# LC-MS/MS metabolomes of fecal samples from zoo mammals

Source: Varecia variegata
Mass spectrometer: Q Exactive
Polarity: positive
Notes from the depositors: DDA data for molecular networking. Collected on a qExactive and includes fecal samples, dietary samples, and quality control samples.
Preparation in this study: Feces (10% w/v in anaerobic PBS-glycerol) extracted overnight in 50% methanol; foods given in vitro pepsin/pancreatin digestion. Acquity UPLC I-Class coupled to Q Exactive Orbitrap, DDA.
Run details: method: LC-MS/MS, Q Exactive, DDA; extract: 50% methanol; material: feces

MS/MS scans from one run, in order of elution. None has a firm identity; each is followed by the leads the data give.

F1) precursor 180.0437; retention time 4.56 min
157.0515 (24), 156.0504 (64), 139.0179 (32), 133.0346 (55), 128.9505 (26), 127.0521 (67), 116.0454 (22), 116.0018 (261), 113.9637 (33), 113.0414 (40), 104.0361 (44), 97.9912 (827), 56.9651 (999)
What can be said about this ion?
Probably not a sample metabolite as such: calcium adduct ion, CaC6H10N3O+.

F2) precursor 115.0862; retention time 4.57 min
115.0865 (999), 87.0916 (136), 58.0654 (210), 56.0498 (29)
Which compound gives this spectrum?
Tentatively 1,3-Dimethyl-2-imidazolidinone, CN1CCN(C)C1=O (C5H10N2O, [M+H]+).
Assigned peaks: 115.0865: precursor | 87.0916: C4H11N2+ | 58.0654: C3H8N+ | 56.0498: C3H6N+
Structure candidates for C5H10N2O [M+H]+, most likely first: 1,3-Dimethyl-2-imidazolidinone, CN1CCN(C)C1=O 0.68 | 1-methylpiperazin-2-one, CN1CCNCC1=O 0.07 | other 0.25

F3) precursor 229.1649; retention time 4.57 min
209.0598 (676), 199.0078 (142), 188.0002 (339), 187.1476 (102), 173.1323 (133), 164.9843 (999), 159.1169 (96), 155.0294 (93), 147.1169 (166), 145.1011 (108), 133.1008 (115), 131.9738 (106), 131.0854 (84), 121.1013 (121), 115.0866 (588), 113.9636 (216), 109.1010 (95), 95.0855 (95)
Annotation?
Ion formula C10H21N4O2+; adduct and structure open. A better scan would help confirm this. Some main peaks are unassigned, so the spectrum may be mixed.

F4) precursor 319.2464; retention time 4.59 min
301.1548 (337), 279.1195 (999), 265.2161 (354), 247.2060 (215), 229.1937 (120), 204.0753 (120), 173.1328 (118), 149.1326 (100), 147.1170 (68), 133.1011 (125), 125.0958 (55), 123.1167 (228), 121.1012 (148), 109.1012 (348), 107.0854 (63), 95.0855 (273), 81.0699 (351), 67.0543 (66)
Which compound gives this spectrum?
Tentative composition C17H35O5+.
Assigned peaks: 265.2161: C17H29O2+ | 247.2060: C17H27O+ | 173.1328: C13H17+ | 149.1326: C11H17+ | 147.1170: C11H15+ | 133.1011: C10H13+ | 125.0958: C8H13O+ | 123.1167: C9H15+ | 121.1012: C9H13+ | 109.1012: C8H13+ | 107.0854: C8H11+ | 95.0855: C7H11+ | 81.0699: C6H9+ | 67.0543: C5H7+
Structure candidates for C17H34O5 [M+H]+, most likely first: 15,16,17-trihydroxyheptadecanoic acid, O=C(O)CCCCCCCCCCCCCC(O)C(O)CO 0.07 | 9,10,17-trihydroxyheptadecanoic acid, O=C(O)CCCCCCCC(O)C(O)CCCCCCCO 0.03 | other 0.90

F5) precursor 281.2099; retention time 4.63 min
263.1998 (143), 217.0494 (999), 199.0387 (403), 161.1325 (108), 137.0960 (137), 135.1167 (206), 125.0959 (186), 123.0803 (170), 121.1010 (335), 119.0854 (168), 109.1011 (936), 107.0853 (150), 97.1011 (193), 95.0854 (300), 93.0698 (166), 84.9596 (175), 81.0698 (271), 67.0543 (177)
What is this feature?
Ion formula C17H29O3+; adduct and structure open.
Assigned peaks: 263.1998: C17H27O2+ | 161.1325: C12H17+ | 137.0960: C9H13O+ | 135.1167: C10H15+ | 125.0959: C8H13O+ | 123.0803: C8H11O+ | 121.1010: C9H13+ | 119.0854: C9H11+ | 109.1011: C8H13+ | 107.0853: C8H11+ | 97.1011: C7H13+ | 95.0854: C7H11+ | 93.0698: C7H9+ | 81.0698: C6H9+ | 67.0543: C5H7+

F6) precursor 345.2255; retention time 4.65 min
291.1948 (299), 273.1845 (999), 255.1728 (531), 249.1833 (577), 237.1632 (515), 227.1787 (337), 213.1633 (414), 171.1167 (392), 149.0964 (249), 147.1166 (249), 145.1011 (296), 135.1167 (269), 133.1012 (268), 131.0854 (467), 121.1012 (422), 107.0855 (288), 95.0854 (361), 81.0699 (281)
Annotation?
Tentative composition C18H33O6+.
Assigned peaks: 291.1948: C18H27O3+ | 273.1845: C18H25O2+ | 227.1787: C17H23+ | 213.1633: C16H21+ | 171.1167: C13H15+ | 149.0964: C10H13O+ | 147.1166: C11H15+ | 145.1011: C11H13+ | 135.1167: C10H15+ | 133.1012: C10H13+ | 131.0854: C10H11+ | 121.1012: C9H13+ | 107.0855: C8H11+ | 95.0854: C7H11+ | 81.0699: C6H9+
Structure candidates for C18H32O6 [M+H]+, most likely first: delta14-10-PhytoF, CCC(O)C=CC1OC(C(O)CCCCCCCC(=O)O)CC1O 0.15 | FA 18:2+4O, CCC(O)C1CC(O)C(C=CC(O)CCCCCCCC(=O)O)O1 0.05 | other 0.80

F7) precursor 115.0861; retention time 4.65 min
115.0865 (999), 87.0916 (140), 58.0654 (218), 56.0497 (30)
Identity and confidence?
Tentatively 1,3-Dimethyl-2-imidazolidinone, CN1CCN(C)C1=O (C5H10N2O, [M+H]+).
Assigned peaks: 115.0865: precursor | 87.0916: C4H11N2+ | 58.0654: C3H8N+ | 56.0497: C3H6N+
Structure candidates for C5H10N2O [M+H]+, most likely first: 1,3-Dimethyl-2-imidazolidinone, CN1CCN(C)C1=O 0.68 | 1-methylpiperazin-2-one, CN1CCNCC1=O 0.07 | other 0.25

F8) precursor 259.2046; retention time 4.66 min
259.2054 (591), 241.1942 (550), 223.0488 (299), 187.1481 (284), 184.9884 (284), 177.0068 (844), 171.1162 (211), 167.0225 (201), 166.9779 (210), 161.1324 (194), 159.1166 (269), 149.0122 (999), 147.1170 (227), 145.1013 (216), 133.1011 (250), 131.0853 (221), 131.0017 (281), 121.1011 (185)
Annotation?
Ion formula C18H27O+; adduct and structure open.
Assigned peaks: 259.2054: precursor | 241.1942: C18H25+ | 187.1481: C14H19+ | 171.1162: C13H15+ | 161.1324: C12H17+ | 159.1166: C12H15+ | 147.1170: C11H15+ | 145.1013: C11H13+ | 133.1011: C10H13+ | 131.0853: C10H11+ | 121.1011: C9H13+

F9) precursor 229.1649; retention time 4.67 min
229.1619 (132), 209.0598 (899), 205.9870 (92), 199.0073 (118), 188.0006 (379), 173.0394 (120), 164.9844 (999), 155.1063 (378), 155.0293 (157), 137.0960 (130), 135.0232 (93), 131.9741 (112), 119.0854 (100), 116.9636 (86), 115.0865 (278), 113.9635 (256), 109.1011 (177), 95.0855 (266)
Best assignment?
Ion formula C10H21N4O2+; adduct and structure open. A better scan would help confirm this. Some main peaks are unassigned, so the spectrum may be mixed.

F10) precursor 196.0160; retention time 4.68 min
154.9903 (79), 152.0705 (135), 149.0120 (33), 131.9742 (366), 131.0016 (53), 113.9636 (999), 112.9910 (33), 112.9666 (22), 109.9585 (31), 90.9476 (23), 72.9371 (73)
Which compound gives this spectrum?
Probably not a sample metabolite as such: iron adduct ion, FeC6H10N3O+.

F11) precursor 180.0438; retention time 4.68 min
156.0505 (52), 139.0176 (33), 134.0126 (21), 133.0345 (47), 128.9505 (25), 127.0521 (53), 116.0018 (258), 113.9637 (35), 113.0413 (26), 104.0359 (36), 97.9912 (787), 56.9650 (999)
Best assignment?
Probably not a sample metabolite as such: calcium adduct ion, CaC6H10N3O+.

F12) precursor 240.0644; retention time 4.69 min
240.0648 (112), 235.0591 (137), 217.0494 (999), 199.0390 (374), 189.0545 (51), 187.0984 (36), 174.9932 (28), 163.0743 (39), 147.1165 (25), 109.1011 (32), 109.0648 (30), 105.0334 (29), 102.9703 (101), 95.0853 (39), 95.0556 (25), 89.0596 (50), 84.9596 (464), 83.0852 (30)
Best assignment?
Probably not a sample metabolite as such: calcium adduct ion, CaC8H14N3O3+.

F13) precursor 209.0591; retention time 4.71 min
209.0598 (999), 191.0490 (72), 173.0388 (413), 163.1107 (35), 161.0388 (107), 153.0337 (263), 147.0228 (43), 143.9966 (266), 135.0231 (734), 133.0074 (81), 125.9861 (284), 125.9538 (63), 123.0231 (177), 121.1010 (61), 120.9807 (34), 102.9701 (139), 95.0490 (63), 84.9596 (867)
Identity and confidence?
Probably not a sample metabolite as such: calcium adduct ion, CaC8H13N2O2+. A better scan would help confirm this.

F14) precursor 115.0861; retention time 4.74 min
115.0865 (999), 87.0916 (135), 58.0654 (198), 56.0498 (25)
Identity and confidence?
Tentatively 1,3-Dimethyl-2-imidazolidinone, CN1CCN(C)C1=O (C5H10N2O, [M+H]+).
Assigned peaks: 115.0865: precursor | 87.0916: C4H11N2+ | 58.0654: C3H8N+ | 56.0498: C3H6N+
Structure candidates for C5H10N2O [M+H]+, most likely first: 1,3-Dimethyl-2-imidazolidinone, CN1CCN(C)C1=O 0.68 | 1-methylpiperazin-2-one, CN1CCNCC1=O 0.07 | other 0.25

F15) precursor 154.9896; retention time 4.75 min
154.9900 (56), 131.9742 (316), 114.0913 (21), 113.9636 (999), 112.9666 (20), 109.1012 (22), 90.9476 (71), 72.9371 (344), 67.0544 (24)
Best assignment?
Likely inorganic or metal-containing ion.

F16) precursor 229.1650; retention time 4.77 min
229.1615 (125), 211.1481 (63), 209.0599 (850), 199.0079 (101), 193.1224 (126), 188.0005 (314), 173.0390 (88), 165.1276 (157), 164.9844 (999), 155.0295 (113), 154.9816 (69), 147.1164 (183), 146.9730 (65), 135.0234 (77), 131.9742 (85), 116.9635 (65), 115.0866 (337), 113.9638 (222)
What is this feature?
Ion formula C10H21N4O2+; adduct and structure open. A better scan would help confirm this. Some main peaks are unassigned, so the spectrum may be mixed.

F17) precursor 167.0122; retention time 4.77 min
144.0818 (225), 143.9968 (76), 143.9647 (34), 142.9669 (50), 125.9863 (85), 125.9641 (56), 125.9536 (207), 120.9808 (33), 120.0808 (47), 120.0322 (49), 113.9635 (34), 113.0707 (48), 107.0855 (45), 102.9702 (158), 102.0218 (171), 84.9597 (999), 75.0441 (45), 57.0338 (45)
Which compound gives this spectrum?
Probably not a sample metabolite as such: calcium adduct ion, CaC5H7N2O2+.

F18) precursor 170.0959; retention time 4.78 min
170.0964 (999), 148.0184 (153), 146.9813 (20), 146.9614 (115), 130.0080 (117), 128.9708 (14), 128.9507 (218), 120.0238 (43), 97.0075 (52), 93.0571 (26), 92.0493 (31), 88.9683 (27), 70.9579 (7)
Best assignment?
Tentative composition C12H12N+.

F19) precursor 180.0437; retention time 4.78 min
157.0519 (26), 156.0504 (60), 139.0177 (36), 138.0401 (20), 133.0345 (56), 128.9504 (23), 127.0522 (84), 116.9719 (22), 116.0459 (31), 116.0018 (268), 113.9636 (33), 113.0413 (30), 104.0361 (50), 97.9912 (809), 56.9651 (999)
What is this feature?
Probably not a sample metabolite as such: calcium adduct ion, CaC6H10N3O+.

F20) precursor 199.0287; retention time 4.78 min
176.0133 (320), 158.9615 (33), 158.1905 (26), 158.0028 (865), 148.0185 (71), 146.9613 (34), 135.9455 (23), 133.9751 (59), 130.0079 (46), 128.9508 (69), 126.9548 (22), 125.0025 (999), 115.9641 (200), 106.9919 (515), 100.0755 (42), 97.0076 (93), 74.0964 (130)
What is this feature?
Likely inorganic or metal-containing ion. A better scan would help confirm this.

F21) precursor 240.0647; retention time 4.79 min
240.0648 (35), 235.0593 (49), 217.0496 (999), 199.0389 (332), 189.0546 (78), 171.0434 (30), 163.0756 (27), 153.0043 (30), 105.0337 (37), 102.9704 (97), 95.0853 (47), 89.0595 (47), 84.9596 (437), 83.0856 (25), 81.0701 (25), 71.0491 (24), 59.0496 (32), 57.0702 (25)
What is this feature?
Probably not a sample metabolite as such: calcium adduct ion, CaC8H14N3O3+.

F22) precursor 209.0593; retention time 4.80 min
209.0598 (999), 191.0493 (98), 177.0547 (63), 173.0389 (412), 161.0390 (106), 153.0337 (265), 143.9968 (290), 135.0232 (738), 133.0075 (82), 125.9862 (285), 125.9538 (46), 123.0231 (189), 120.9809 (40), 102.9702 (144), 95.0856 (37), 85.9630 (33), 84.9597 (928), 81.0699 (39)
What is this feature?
Probably not a sample metabolite as such: calcium adduct ion, CaC8H13N2O2+. A better scan would help confirm this.

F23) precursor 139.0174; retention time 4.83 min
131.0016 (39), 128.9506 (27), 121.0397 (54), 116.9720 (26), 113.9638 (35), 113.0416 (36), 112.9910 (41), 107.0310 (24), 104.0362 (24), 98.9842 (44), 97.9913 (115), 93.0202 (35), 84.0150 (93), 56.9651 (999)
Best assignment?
Probably not a sample metabolite as such: calcium adduct ion, CaC4H7N2O+.

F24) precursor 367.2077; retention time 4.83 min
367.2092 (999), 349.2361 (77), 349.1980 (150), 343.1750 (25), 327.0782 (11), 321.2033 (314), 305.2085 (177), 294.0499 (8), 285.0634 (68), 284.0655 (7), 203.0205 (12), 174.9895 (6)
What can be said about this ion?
Tentative composition C18H32NaO6+. A better scan would help confirm this.
Assigned peaks: 367.2092: precursor | 349.1980: C18H30NaO5+ | 321.2033: C17H30NaO4+ | 305.2085: C17H30NaO3+

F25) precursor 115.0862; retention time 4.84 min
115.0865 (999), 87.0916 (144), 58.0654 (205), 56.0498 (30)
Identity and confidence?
Tentatively 1,3-Dimethyl-2-imidazolidinone, CN1CCN(C)C1=O (C5H10N2O, [M+H]+).
Assigned peaks: 115.0865: precursor | 87.0916: C4H11N2+ | 58.0654: C3H8N+ | 56.0498: C3H6N+
Structure candidates for C5H10N2O [M+H]+, most likely first: 1,3-Dimethyl-2-imidazolidinone, CN1CCN(C)C1=O 0.68 | 1-methylpiperazin-2-one, CN1CCNCC1=O 0.07 | other 0.25
